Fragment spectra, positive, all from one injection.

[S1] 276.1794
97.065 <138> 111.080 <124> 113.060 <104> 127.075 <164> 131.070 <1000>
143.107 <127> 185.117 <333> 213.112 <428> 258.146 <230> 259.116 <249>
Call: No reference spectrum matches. Candidate ion formulas, none certain: C13H26NO5+ 0.39. Neutral losses: C3H9NO2 to 185.117. Retention 309 s.

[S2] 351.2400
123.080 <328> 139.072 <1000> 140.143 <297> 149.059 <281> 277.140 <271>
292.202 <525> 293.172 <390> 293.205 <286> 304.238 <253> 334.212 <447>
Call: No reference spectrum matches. Candidate ion formulas, none certain: C18H31N4O3+ 0.64. If right, neutral C18H30N4O3, [M+H]+. Under C18H31N4O3+: peaks explained: 334.212 C18H28N3O3+, 292.202 C16H26N3O2+, 149.059 C9H9O2+, 140.143 C9H18N+, 123.080 C8H11O+. Neutral losses: NH3 to 334.212. Retention 349 s.

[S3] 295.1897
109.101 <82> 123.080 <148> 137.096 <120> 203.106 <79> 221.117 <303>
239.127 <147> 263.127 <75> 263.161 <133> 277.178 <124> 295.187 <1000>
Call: Likely formula C17H26O4 ([M+H]+, ion C17H27O4+). (p = 0.73). Retention 355 s.
Fragment ions: 109.101 C8H13+; 123.080 C8H11O+; 137.096 C9H13O+; 221.117 C13H17O3+ (C4H10O lost); 239.127 C13H19O4+ (C4H8 lost); 277.178 C17H25O3+ (H2O lost); 295.187 C17H27O4+ precursor

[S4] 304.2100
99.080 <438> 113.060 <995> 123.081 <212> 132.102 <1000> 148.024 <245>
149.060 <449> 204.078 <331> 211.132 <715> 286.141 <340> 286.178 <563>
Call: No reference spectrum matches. Candidate ion formulas, none certain: C15H30NO5+ 0.31. Retention 360 s.

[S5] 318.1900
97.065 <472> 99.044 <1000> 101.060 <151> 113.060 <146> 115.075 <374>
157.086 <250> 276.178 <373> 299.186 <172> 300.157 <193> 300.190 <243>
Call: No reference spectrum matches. Candidate ion formulas, none certain: C15H28NO6+ 0.37. Neutral losses: C2H2O to 276.178. Retention 360 s.

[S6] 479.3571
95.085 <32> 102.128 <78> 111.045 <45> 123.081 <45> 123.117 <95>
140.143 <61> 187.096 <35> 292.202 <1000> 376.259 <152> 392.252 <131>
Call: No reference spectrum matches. Candidate ion formulas, none certain: C26H47N4O4+ 0.27. Small ions: 140.143 C9H18N+, 102.128 C6H16N+. Retention 414 s.

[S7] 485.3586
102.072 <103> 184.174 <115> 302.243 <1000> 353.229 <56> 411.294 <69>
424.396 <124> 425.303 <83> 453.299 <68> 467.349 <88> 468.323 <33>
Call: Likely formula C26H48N2O6 ([M+H]+, ion C26H49N2O6+). A better scan would help confirm this. (p = 0.88). Retention 337 s.
Fragment ions: 353.229 C20H33O5+; 425.303 C23H41N2O5+ (C3H8O lost); 467.349 C26H47N2O5+ (H2O lost)
Chance of each structure for C26H48N2O6 [M+H]+: CC1(C)CC(OC(=O)CCC(=O)OC2CC(C)(C)N(CCO)C(C)(C)C2)CC(C)(C)N1CCO 0.40; CCON1C(C)(C)CC(OC(=O)CCC(=O)OC2CC(C)(C)N(OCC)C(C)(C)C2)CC1(C)C 0.07; other 0.53

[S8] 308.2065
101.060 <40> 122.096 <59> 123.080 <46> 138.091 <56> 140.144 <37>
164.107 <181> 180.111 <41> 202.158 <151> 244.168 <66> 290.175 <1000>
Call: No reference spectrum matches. Candidate ion formulas, none certain: C14H30NO6+ 0.39. Retention 344 s.

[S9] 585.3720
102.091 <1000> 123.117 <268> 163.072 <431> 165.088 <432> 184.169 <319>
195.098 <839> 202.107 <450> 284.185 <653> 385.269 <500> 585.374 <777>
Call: Tentative composition C30H53N2O9+. (p = 0.59). Retention 305 s.
Fragment ions: 102.091 C5H12NO+; 123.117 C9H15+; 163.072 C5H11N2O4+; 165.088 C5H13N2O4+; 184.169 C11H22NO+; 195.098 C6H15N2O5+; 202.107 C9H16NO4+; 284.185 C15H26NO4+; 385.269 C20H37N2O5+; 585.374 C30H53N2O9+ precursor

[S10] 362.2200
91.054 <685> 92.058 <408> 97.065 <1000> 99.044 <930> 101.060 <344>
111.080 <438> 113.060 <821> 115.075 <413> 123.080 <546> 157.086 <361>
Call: Likely formula C17H28O7 ([M+NH4]+, ion C17H32NO7+). (p = 0.71). Retention 356 s.
Fragment ions: 91.054 C7H7+; 97.065 C6H9O+; 99.044 C5H7O2+; 101.060 C5H9O2+; 111.080 C7H11O+; 113.060 C6H9O2+; 115.075 C6H11O2+; 123.080 C8H11O+; 157.086 C8H13O3+
Chance of each structure for C17H28O7 [M+NH4]+: C=C(C)C(O)(C1COC(C)(C)O1)C(OC(C)=O)C1COC(C)(C)O1 0.06; Monic acid A, CC(=CC(=O)O)CC1OCC(CC2OC2C(C)C(C)O)C(O)C1O 0.05; other 0.89

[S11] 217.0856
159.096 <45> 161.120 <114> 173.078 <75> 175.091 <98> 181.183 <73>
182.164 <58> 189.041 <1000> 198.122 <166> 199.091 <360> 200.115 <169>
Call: Ion formula C13H13O3+; adduct and structure open. A better scan would help confirm this. Some main peaks are unassigned, so the spectrum may be mixed. Retention 347 s.

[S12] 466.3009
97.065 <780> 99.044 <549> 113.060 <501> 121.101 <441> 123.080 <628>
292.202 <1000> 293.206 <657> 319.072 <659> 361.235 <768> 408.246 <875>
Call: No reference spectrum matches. No confident formula. Retention 393 s.

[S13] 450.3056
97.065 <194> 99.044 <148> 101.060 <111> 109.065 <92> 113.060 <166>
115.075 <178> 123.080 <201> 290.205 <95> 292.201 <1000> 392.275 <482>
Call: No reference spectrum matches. No confident formula. Retention 370 s.

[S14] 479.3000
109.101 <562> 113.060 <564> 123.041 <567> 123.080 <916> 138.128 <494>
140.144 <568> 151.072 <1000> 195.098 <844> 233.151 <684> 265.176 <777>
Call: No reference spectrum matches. No confident formula. Small ions: 140.144 C9H18N+, 138.128 C9H16N+. Retention 333 s.

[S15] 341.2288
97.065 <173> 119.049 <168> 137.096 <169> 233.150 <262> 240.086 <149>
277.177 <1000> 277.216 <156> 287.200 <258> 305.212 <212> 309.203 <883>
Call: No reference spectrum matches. No confident formula. Neutral losses: CH4O to 309.203, CH2O2 + H2O to 277.216. Retention 466 s.

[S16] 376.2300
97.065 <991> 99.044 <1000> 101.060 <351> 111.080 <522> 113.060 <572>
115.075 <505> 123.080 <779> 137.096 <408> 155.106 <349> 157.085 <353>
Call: Ion formula C18H34NO7+; adduct and structure open. A better scan would help confirm this. (p = 0.91). Retention 320 s.
Fragment ions: 97.065 C6H9O+; 99.044 C5H7O2+; 101.060 C5H9O2+; 111.080 C7H11O+; 113.060 C6H9O2+; 115.075 C6H11O2+; 123.080 C8H11O+; 137.096 C9H13O+; 155.106 C9H15O2+; 157.085 C8H13O3+

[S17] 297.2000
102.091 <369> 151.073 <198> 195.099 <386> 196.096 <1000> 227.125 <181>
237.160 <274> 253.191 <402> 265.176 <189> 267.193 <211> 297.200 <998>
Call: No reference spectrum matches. No confident formula. Neutral losses: CH4O to 265.176. Retention 364 s.

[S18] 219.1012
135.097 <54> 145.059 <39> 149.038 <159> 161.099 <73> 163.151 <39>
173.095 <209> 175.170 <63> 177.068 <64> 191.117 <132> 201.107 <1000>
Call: Ion formula C13H15O3+; adduct and structure open. A better scan would help confirm this. Some main peaks are unassigned, so the spectrum may be mixed. Retention 406 s.

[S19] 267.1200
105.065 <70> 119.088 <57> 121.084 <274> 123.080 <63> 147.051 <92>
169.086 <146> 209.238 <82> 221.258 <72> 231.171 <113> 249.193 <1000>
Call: Tentative composition C14H19O5+. A better scan would help confirm this. Some main peaks are unassigned, so the spectrum may be mixed. Retention 429 s.

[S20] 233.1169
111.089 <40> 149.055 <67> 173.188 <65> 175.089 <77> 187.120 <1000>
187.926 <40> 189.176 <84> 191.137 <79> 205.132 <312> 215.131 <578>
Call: Ion formula C14H17O3+; adduct and structure open. A better scan would help confirm this. Some main peaks are unassigned, so the spectrum may be mixed. Retention 348 s.

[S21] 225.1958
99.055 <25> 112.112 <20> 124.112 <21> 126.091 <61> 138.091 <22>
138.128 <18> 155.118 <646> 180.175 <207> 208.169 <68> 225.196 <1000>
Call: Likely formula C13H24N2O ([M+H]+, ion C13H25N2O+). (p = 0.81). Retention 413 s.
Fragment ions: 126.091 C7H12NO+ (C6H13N lost); 155.118 C8H15N2O+ (C5H10 lost); 180.175 C12H22N+ (CH3NO lost); 208.169 C13H22NO+ (NH3 lost); 225.196 C13H25N2O+ precursor

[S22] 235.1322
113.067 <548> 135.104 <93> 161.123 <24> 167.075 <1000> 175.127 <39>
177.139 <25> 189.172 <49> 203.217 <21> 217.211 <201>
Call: Ion formula C14H19O3+; adduct and structure open. A better scan would help confirm this. Some main peaks are unassigned, so the spectrum may be mixed. Retention 459 s.

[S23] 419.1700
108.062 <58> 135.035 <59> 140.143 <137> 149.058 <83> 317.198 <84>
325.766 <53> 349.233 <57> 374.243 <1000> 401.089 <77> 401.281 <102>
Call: Tentative composition C22H27O8+. This ion alone may not settle the call. Some main peaks are unassigned, so the spectrum may be mixed. Retention 385 s.

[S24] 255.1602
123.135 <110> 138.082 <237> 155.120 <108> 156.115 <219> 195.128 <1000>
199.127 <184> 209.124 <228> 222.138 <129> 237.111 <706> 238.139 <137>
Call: Tentative composition C14H23O4+. A better scan would help confirm this. Some main peaks are unassigned, so the spectrum may be mixed. Retention 304 s.

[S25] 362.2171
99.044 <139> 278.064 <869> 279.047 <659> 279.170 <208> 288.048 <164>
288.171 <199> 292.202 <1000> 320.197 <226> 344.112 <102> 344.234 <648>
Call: Tentative composition C17H32NO7+. The call may need more than this one scan. Retention 432 s.

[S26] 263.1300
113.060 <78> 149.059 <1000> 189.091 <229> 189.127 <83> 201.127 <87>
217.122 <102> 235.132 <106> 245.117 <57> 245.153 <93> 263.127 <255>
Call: Likely formula C15H18O4 ([M+H]+, ion C15H19O4+). (p = 0.70). Retention 435 s.
Fragment ions: 113.060 C6H9O2+; 149.059 C9H9O2+; 189.091 C12H13O2+ (C3H6O2 lost); 189.127 C13H17O+ (C2H2O3 lost); 201.127 C14H17O+ (CH2O3 lost); 217.122 C14H17O2+ (CH2O2 lost); 235.132 C14H19O3+ (CO lost); 245.117 C15H17O3+ (H2O lost); 263.127 C15H19O4+ precursor

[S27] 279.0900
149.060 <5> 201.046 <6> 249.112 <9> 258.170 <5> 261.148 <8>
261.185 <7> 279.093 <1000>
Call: Tentative composition C18H16OP+. A better scan would help confirm this. Retention 439 s.

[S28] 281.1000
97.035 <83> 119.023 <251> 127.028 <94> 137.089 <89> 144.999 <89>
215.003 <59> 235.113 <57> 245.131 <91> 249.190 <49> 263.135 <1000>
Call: Ion formula C14H17O6+; adduct and structure open. A better scan would help confirm this. Some main peaks are unassigned, so the spectrum may be mixed. Retention 453 s.

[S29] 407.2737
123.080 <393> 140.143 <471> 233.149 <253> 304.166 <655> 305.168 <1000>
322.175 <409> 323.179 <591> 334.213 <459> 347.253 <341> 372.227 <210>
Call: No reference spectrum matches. Candidate ion formulas, none certain: C19H39N2O7+ 0.09. Neutral losses: C2H4O2 to 347.253. Small ions: 140.143 C9H18N+. Retention 357 s.

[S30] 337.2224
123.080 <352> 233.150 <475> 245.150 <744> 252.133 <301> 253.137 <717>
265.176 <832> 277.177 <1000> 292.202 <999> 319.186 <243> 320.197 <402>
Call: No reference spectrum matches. Candidate ion formulas, none certain: C17H29N4O3+ 0.78. If right, neutral C17H28N4O3, [M+H]+. Under C17H29N4O3+: fragments: 320.197 C17H26N3O3+, 292.202 C16H26N3O2+, 252.133 C12H18N3O3+, 123.080 C8H11O+. Neutral losses: NH3 to 320.197, CH3NO to 292.202. Retention 369 s.

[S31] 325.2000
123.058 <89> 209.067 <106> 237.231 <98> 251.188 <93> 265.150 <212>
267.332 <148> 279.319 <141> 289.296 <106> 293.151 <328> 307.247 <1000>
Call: Ion formula C18H29O5+; adduct and structure open. A better scan would help confirm this. Some main peaks are unassigned, so the spectrum may be mixed. Retention 354 s.

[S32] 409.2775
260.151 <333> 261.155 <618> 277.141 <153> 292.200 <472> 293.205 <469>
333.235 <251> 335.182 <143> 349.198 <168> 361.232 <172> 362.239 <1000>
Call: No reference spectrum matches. No confident formula. Retention 378 s.

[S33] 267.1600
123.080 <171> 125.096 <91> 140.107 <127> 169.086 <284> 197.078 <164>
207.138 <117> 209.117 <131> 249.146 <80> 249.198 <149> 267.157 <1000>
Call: Likely formula C15H22O4 ([M+H]+, ion C15H23O4+). (p = 0.83). Retention 324 s.
Fragment ions: 123.080 C8H11O+; 125.096 C8H13O+; 169.086 C9H13O3+ (C6H10O lost); 207.138 C13H19O2+ (C2H4O2 lost); 209.117 C12H17O3+ (C3H6O lost); 249.146 C15H21O3+ (H2O lost); 267.157 C15H23O4+ precursor

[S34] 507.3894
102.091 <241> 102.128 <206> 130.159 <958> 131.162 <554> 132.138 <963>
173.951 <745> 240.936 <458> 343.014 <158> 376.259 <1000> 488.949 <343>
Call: Tentative composition C28H51N4O4+. A better scan would help confirm this. (p = 0.77). Retention 508 s.
Fragment ions: 102.091 C5H12NO+; 102.128 C6H16N+; 130.159 C8H20N+; 132.138 C7H18NO+; 376.259 C21H34N3O3+

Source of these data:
Organism or sample type: Homo sapiens
Instrument: LTQ Orbitrap Velos
Material: primary lung fibroblasts
Method: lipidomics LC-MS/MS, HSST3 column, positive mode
Treatment: icMERS-CoV infection
Time: 24 h
Data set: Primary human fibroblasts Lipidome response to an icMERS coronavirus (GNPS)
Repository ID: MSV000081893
